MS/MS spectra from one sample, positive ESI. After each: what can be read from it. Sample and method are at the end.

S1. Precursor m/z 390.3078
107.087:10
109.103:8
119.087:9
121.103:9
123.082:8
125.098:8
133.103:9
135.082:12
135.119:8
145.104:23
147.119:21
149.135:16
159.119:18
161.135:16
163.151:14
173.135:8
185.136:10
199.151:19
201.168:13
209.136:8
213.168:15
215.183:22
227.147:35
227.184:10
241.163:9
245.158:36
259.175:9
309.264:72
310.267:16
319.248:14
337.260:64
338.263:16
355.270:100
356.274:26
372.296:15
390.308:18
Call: Losses from the precursor: H2O to 372.296, H2O + NH3 to 355.270. Elutes at 4.4 min.

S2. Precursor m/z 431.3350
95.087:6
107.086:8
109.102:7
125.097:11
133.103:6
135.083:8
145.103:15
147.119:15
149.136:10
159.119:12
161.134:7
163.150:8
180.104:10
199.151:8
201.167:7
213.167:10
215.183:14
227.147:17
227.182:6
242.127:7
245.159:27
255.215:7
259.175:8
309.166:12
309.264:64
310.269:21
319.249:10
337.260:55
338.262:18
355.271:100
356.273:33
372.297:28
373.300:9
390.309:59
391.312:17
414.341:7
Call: By mass alone: 109.102 C8H13+, 107.086 C8H11+. Elutes at 4.5 min.

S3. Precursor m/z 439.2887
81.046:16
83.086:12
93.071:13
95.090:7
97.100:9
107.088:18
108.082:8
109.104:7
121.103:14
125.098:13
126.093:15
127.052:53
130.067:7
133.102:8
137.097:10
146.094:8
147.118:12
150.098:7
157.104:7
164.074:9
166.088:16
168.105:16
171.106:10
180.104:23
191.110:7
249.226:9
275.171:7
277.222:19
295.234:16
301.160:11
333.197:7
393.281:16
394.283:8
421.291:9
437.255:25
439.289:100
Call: Losses from the precursor: CH2O2 to 393.281. By mass alone: 133.102 C10H13+, 126.093 C7H12NO+, 97.100 C7H13+, 83.086 C6H11+. Elutes at 4.5 min.

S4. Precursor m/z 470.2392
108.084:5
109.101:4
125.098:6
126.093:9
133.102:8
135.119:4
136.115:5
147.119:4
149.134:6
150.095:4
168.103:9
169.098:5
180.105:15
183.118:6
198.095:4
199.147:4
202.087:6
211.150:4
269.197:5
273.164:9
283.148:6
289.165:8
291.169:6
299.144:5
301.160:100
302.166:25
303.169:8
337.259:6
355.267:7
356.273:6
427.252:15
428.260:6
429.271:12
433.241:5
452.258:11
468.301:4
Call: By mass alone: 133.102 C10H13+, 126.093 C7H12NO+. Elutes at 4.5 min.

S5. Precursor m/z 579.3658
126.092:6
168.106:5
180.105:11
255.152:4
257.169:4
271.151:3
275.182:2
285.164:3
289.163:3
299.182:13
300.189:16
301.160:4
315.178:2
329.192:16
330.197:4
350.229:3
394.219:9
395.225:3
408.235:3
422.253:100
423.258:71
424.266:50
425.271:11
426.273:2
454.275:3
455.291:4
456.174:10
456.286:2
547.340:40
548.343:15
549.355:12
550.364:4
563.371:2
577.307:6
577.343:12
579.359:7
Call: Losses from the precursor: CH2O to 549.355, CH4O to 547.340. By mass alone: 126.092 C7H12NO+. Elutes at 4.6 min.

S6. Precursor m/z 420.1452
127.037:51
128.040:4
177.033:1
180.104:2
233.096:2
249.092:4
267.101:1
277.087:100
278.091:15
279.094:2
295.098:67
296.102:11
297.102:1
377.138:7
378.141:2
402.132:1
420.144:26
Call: No annotation. Elutes at 4.6 min.

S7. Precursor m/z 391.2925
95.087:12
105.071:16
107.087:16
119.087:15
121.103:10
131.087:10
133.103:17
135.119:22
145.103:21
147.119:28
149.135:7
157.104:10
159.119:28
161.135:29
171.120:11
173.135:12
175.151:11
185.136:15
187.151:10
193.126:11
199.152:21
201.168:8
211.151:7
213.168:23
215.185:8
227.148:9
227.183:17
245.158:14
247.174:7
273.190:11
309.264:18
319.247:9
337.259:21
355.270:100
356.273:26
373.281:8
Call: Losses from the precursor: 2 H2O to 355.270, 3 H2O to 337.259. By mass alone: 107.087 C8H11+, 95.087 C7H11+. Elutes at 4.6 min.

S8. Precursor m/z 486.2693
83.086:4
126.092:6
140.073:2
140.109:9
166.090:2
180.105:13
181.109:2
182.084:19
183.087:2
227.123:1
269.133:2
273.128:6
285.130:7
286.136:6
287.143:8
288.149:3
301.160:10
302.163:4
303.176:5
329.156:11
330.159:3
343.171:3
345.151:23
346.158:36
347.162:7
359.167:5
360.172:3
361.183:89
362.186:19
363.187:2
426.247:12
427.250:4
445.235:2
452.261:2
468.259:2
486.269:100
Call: Losses from the precursor: C2H4O2 to 426.247. By mass alone: 126.092 C7H12NO+. Elutes at 4.7 min.

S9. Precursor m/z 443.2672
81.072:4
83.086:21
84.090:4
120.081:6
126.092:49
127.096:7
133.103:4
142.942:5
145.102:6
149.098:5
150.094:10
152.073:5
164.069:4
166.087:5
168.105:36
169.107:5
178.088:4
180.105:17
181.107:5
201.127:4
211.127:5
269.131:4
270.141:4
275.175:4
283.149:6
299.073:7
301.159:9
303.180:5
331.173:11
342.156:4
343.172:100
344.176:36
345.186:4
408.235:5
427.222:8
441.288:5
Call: By mass alone: 145.102 C11H13+, 126.092 C7H12NO+, 120.081 C8H10N+, 83.086 C6H11+. Elutes at 4.7 min.

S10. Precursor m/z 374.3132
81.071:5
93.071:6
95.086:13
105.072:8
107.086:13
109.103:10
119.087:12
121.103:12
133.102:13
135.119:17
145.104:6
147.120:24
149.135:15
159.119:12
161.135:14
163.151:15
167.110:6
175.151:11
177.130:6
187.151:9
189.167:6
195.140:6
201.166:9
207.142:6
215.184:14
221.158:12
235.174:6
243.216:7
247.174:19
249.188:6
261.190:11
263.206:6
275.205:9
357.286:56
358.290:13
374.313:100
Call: Losses from the precursor: NH3 to 357.286. By mass alone: 107.086 C8H11+, 95.086 C7H11+, 93.071 C7H9+. Elutes at 4.8 min.

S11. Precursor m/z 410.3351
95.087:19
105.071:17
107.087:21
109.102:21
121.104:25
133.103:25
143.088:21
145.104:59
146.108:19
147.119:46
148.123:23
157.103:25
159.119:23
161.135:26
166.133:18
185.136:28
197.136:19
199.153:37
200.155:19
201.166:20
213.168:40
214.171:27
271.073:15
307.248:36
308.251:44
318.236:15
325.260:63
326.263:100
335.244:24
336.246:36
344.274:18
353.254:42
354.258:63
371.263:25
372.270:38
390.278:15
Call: By mass alone: 109.102 C8H13+, 107.087 C8H11+, 95.087 C7H11+. Elutes at 4.8 min.

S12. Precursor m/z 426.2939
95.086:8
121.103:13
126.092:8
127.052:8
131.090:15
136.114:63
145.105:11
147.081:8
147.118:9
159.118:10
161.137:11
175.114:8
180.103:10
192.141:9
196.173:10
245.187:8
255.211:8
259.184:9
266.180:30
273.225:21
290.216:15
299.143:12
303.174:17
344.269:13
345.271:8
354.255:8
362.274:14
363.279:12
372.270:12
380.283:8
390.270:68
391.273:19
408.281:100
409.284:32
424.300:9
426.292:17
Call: Losses from the precursor: H2O to 408.281, 2 H2O to 390.270. By mass alone: 126.092 C7H12NO+, 95.086 C7H11+. Elutes at 4.8 min.

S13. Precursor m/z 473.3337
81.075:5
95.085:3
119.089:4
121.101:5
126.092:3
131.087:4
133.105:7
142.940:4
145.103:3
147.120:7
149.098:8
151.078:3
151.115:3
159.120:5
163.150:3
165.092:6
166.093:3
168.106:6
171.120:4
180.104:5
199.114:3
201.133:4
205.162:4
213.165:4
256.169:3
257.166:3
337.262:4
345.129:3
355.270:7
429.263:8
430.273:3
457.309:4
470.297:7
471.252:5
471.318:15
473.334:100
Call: By mass alone: 126.092 C7H12NO+, 121.101 C9H13+, 95.085 C7H11+. Elutes at 5.0 min.

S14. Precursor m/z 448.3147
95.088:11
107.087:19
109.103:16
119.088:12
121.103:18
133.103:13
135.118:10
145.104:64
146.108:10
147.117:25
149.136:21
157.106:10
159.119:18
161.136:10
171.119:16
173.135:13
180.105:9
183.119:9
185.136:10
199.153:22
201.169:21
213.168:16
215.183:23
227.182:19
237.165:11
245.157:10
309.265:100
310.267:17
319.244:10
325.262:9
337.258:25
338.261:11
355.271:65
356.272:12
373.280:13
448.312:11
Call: Losses from the precursor: C2H5NO2 to 373.280. By mass alone: 147.117 C11H15+, 135.118 C10H15+, 107.087 C8H11+. Elutes at 5.0 min.

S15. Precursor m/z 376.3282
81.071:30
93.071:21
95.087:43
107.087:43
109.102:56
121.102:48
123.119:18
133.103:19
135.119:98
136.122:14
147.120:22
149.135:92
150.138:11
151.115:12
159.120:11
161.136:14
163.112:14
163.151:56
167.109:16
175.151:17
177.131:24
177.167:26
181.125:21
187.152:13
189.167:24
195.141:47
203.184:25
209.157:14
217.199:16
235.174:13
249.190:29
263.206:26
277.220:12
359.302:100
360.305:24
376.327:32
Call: Losses from the precursor: NH3 to 359.302. By mass alone: 163.112 C11H15O+, 121.102 C9H13+, 109.102 C8H13+, 95.087 C7H11+, 93.071 C7H9+, 81.071 C6H9+. Elutes at 5.2 min.

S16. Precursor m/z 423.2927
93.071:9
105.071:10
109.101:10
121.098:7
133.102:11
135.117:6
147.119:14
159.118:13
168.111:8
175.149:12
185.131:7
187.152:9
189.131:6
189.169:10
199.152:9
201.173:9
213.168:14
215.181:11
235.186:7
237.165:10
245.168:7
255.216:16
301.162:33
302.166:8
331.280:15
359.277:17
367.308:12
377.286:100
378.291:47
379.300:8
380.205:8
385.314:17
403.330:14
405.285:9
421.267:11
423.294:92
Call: Losses from the precursor: CH2O2 to 377.286, CH2O2 + H2O to 359.277. By mass alone: 135.117 C10H15+, 109.101 C8H13+, 105.071 C8H9+, 93.071 C7H9+. Elutes at 5.2 min.

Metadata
Source: Homo sapiens
Instrument: maXis
Preparation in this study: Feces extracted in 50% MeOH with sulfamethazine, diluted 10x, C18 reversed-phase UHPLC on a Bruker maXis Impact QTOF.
Sample metadata: method: C18 RP-UHPLC, Bruker maXis Impact; treatment: no buffer; material: feces; extract: 50% methanol; clinical group: HIV infection with opioid and methamphetamine addiction
Title: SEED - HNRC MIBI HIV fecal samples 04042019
